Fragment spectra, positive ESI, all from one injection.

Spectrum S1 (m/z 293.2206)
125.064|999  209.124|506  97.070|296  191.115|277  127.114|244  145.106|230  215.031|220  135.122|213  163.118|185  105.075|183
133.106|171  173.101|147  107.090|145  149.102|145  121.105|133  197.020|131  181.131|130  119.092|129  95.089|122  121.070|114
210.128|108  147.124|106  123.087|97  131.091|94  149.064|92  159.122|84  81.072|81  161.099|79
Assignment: Unassigned. tR 4.3 min.

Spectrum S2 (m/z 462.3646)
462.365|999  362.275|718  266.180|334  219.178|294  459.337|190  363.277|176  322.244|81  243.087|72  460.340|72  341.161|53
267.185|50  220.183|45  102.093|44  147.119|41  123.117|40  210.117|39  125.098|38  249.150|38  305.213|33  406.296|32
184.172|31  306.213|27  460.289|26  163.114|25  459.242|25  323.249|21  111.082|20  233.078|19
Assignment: By mass alone: 123.117 C9H15+, 102.093 C5H12NO+. tR 5.5 min.

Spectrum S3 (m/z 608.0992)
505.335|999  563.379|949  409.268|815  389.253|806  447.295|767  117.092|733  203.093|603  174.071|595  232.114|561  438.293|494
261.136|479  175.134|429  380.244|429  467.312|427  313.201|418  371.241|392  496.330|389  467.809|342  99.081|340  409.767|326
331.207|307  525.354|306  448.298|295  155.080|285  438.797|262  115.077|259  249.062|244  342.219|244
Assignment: By mass alone: 117.092 C6H13O2+, 115.077 C6H11O2+. tR 10.5 min.

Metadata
Organism: Homo sapiens
MS platform: maXis
Preparation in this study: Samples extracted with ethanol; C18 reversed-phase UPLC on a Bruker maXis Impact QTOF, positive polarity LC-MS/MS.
Run details: method: C18 RP-UPLC maXis Impact positive mode; clinical group: healthy late preterm infant; material: oral cavity swab
Accession: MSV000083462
